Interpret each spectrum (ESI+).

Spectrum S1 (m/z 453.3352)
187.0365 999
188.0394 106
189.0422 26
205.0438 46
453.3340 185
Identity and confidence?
Tentative composition C28H46NaO3+. Elutes at 641 s.
Structure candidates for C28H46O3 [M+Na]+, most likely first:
Cc1c(O)cc2c(c1C=O)OC(C)(CCCC(C)CCCC(C)CCCC(C)C)CC2 0.11
Cc1cc(O)c(C=O)c2c1OC(C)(CCCC(C)CCCC(C)CCCC(C)C)CC2 0.10
CC(=O)c1c(O)ccc2c1OC(C)(CCCC(C)CCCC(C)CCCC(C)C)CC2 0.06
CC(=O)c1cc2c(cc1O)OC(C)(CCCC(C)CCCC(C)CCCC(C)C)CC2 0.04
other 0.69
Assigned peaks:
187.0365 C9H8NaO3+
453.3340 C28H46NaO3+ (precursor)

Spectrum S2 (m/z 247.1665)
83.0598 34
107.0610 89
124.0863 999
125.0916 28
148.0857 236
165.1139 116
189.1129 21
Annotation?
Tentative composition C12H19N6+. Elutes at 788 s.
Assigned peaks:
107.0610 C6H7N2+
124.0863 C6H10N3+
148.0857 C8H10N3+ (C4H9N3 lost)
165.1139 C8H13N4+ (C4H6N2 lost)

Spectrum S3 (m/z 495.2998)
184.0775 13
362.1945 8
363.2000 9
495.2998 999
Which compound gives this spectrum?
The ion is C29H45NaO3P+. This ion alone may not settle the call. Elutes at 588 s.

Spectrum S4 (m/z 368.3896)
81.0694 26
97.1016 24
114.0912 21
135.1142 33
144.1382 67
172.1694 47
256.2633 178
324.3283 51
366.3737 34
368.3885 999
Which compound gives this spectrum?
C24H50NO+; most likely C24H49NO as [M+H]+. No structure assigned. A better scan would help confirm this. Elutes at 619 s.
Assigned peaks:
81.0694 C6H9+
97.1016 C7H13+
114.0912 C6H12NO+
144.1382 C8H18NO+
172.1694 C10H22NO+
256.2633 C16H34NO+
368.3885 C24H50NO+ (precursor)

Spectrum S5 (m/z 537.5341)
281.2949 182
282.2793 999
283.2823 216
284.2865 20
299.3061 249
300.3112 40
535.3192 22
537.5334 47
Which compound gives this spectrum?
Tentatively N-[2-(hexadecanoylamino)ethyl]hexadecanamide, CCCCCCCCCCCCCCCC(=O)NCCNC(=O)CCCCCCCCCCCCCCC or a related isomer (C34H68N2O2, [M+H]+). Likely class: Fatty Acyls. Elutes at 718 s.
Structure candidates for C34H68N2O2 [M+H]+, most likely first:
N-[2-(hexadecanoylamino)ethyl]hexadecanamide, CCCCCCCCCCCCCCCC(=O)NCCNC(=O)CCCCCCCCCCCCCCC 0.68
other 0.32
Assigned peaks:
281.2949 C18H37N2+
282.2793 C18H36NO+
299.3061 C18H39N2O+
537.5334 C34H69N2O2+ (precursor)

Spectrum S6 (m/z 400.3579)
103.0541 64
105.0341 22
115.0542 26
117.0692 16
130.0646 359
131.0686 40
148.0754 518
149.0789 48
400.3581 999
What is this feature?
Tentative composition C27H46NO+. A better scan would help confirm this. Elutes at 609 s.
Structure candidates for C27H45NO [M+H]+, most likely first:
3-octadecylimino-1,2-dihydroinden-4-ol, CCCCCCCCCCCCCCCCCCN=C1CCc2cccc(O)c21 0.18
other 0.82
Assigned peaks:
103.0541 C8H7+
105.0341 C7H5O+
115.0542 C9H7+
130.0646 C9H8N+
148.0754 C9H10NO+
400.3581 C27H46NO+ (precursor)

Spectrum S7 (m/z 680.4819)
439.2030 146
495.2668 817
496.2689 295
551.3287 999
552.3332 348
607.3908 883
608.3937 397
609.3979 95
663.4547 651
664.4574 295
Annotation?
Likely Tris(2,4-di-tert-butylphenyl)phosphate, CC(C)(C)c1ccc(OP(=O)(Oc2ccc(C(C)(C)C)cc2C(C)(C)C)Oc2ccc(C(C)(C)C)cc2C(C)(C)C)c(C(C)(C)C)c1 (C42H63O4P, [M+NH4]+). Elutes at 709 s.
Structure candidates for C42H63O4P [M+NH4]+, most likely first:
Tris(2,4-di-tert-butylphenyl)phosphate, CC(C)(C)c1ccc(OP(=O)(Oc2ccc(C(C)(C)C)cc2C(C)(C)C)Oc2ccc(C(C)(C)C)cc2C(C)(C)C)c(C(C)(C)C)c1 0.80
other 0.20
Assigned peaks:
439.2030 C26H32O4P+
495.2668 C30H40O4P+
551.3287 C34H48O4P+
607.3908 C38H56O4P+ (C4H11N lost)
663.4547 C42H64O4P+ (NH3 lost)

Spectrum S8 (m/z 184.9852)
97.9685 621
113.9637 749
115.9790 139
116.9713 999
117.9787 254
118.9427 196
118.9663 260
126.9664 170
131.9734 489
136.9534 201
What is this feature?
Reads as inorganic or metal-containing ion. Elutes at 796 s.

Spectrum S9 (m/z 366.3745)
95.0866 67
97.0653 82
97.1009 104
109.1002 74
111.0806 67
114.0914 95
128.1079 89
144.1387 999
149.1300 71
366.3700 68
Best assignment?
The ion is C24H48NO+. Elutes at 621 s.
Assigned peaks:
97.0653 C6H9O+
97.1009 C7H13+
109.1002 C8H13+
111.0806 C7H11O+
114.0914 C6H12NO+
144.1387 C8H18NO+
366.3700 C24H48NO+ (precursor)

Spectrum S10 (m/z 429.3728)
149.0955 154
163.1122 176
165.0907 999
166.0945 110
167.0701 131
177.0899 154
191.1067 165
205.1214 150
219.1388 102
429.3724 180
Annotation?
C29H49O2+; most likely C29H48O2 as [M+H]+. No structure assigned. Likely class: Prenol lipids. Elutes at 642 s.
Structure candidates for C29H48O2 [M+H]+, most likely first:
C=C(C)CCCC(C)CCCC(C)CCCC1(C)CCc2c(C)c(O)c(C)c(C)c2O1 0.30
C=C(C)C(CCC(C)CCCC(C)C)CCC1(C)CCc2c(C)c(O)c(C)c(C)c2O1 0.03
other 0.67
Assigned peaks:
149.0955 C10H13O+
163.1122 C11H15O+
165.0907 C10H13O2+
177.0899 C11H13O2+
191.1067 C12H15O2+
205.1214 C13H17O2+
429.3724 C29H49O2+ (precursor)

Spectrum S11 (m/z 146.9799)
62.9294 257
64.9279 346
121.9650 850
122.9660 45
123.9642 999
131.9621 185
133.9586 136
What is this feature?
Reads as inorganic or metal-containing ion. Elutes at 788 s.

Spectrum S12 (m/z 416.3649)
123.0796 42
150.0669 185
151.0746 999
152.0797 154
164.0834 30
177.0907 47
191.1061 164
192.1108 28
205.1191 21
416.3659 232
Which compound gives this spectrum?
Ranked ion formulas (unconfirmed): C24H51NO2P+ (69% of fragment height). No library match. Elutes at 652 s.

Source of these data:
Source given for the study: food metagenome
Acquired on: maXis
Preparation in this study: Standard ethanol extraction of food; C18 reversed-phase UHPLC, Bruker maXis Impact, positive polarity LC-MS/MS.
Extract: ethanol
Material: Egg_omelet_or_scrambled_egg_from_fast_food_restaurant
Method: C18 RP-UHPLC, maXis Impact, positive LC-MS/MS
Dataset: GFOP - Food - Plate13 complex
Keywords: Global FoodOmics, GFOP, food, complex foods, metabolome, microbiome
